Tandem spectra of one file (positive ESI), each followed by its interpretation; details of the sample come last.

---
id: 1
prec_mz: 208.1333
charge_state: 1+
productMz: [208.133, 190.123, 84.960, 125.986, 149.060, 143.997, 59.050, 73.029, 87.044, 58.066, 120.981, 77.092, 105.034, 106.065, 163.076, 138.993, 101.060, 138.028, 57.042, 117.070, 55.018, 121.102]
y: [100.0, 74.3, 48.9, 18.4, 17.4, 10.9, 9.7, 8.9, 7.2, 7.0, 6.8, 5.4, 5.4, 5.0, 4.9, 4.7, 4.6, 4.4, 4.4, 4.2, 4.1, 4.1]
ann: ["C12H18NO2+ (precursor)", "C12H16NO+ (loss of H2O)", null, null, "C9H9O2+ (loss of C3H9N)", null, "C3H7O+", "C3H5O2+", "C4H7O2+", "C3H8N+", null, null, "C7H5O+", "C7H8N+", "C10H11O2+ (loss of C2H7N)", null, "C5H9O2+", null, null, "C9H9+ (loss of C3H9NO2)", "C3H3O+", "C9H13+ (loss of C3H5NO2)"]
ID: Best ion formula, uncertain: C12H18NO2+. Another ion of the same compound would help confirm this. Observed at 2.0 min.

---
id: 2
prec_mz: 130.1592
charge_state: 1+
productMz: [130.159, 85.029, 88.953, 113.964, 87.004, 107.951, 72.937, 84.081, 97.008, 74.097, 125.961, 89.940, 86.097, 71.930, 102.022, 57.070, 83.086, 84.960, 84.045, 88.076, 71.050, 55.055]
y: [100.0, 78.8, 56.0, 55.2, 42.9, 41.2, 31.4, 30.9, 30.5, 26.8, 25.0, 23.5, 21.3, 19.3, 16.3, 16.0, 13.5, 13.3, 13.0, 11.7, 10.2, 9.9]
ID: Best ion formula, uncertain: C8H20N+. This scan alone may not settle the call. Much of the strong signal is not assigned to this ion. Observed at 2.0 min.

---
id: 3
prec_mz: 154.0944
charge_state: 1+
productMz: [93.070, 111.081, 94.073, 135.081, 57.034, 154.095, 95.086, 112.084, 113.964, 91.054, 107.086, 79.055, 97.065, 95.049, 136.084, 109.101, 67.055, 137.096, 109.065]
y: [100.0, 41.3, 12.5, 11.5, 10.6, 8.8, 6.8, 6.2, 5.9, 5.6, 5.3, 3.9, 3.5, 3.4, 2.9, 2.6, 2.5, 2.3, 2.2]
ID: The ion is C9H13O2+. What was isolated is the M+1 isotope of that ion. Observed at 2.1 min.

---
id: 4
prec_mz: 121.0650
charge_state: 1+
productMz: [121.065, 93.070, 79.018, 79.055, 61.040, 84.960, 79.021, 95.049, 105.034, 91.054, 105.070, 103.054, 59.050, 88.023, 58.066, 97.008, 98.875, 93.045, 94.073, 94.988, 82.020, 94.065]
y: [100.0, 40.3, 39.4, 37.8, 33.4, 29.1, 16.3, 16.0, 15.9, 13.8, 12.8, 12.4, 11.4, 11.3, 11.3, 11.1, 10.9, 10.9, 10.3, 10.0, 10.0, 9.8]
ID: The ion is C8H9O+. Observed at 2.0 min.

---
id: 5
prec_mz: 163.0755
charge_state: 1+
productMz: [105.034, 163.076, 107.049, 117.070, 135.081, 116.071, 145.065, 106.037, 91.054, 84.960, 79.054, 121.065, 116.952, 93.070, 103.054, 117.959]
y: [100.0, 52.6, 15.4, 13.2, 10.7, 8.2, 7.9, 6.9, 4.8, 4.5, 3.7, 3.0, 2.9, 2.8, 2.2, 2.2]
ann: ["C7H5O+ (loss of C3H6O)", "C10H11O2+ (precursor)", "C7H7O+ (loss of C3H4O)", "C9H9+ (loss of CH2O2)", "C9H11O+ (loss of CO)", null, "C10H9O+ (loss of H2O)", null, "C7H7+ (loss of C3H4O2)", null, null, null, null, null, null, null]
ID: The ion is C10H11O2+. This scan alone may not settle the call. Observed at 2.0 min.
Possible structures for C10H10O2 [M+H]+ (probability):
- Allyl benzoate, C=CCOC(=O)c1ccccc1 0.32
- not listed 0.68

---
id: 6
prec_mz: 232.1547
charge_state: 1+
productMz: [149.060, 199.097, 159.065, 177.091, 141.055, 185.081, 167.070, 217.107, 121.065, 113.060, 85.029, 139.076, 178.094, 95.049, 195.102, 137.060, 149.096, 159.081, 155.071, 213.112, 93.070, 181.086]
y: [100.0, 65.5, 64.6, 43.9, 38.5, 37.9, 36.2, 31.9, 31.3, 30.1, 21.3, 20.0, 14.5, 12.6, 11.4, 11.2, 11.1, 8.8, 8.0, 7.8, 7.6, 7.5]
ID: Likely formula C11H18O4 ([M+NH4]+, ion C11H22NO4+). Much of the strong signal is not assigned to this ion. Observed at 2.1 min.

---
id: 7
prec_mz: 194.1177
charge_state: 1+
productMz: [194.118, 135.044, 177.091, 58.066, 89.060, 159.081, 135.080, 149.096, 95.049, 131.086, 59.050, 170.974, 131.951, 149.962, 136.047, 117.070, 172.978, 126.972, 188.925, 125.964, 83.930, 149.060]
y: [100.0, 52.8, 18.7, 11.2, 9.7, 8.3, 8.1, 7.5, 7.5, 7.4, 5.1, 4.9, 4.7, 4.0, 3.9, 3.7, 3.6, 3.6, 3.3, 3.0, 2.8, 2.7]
ann: ["C11H16NO2+ (precursor)", "C8H7O2+ (loss of C3H9N)", "C11H13O2+ (loss of NH3)", "C3H8N+", null, "C11H11O+ (loss of H2O + NH3)", "C9H11O+ (loss of C2H5NO)", "C10H13O+ (loss of CH3NO)", "C6H7O+ (loss of C5H9NO)", "C10H11+ (loss of CH5NO2)", "C3H7O+", null, null, null, null, "C9H9+ (loss of C2H7NO2)", null, null, null, null, null, "C9H9O2+ (loss of C2H7N)"]
ID: Best ion formula, uncertain: C11H16NO2+. Observed at 2.0 min.
Possible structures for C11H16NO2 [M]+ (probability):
- (3-carboxyphenyl)methyl-trimethylazanium, C[N+](C)(C)Cc1cccc(C(=O)O)c1 0.35
- (4-carboxyphenyl)methyl-trimethylazanium, C[N+](C)(C)Cc1ccc(C(=O)O)cc1 0.05
- not listed 0.60

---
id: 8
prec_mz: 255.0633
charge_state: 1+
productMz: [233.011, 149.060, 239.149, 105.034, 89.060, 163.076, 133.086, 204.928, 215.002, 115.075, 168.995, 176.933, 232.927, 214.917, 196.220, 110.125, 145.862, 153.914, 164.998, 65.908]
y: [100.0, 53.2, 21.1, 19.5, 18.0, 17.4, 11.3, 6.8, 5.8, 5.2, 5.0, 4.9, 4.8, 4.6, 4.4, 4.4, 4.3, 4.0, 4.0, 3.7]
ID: Best ion formula, uncertain: C10H16KO5+. Another ion of the same compound would help confirm this. Much of the strong signal is not assigned to this ion. Observed at 1.9 min.

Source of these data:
Species: Mus musculus
Instrument: Q Exactive
Study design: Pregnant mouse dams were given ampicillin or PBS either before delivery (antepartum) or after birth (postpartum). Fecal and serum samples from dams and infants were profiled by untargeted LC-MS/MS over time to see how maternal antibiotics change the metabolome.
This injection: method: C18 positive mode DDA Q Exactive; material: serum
Data set: Maternal Infant Mouse Antibiotics
Repository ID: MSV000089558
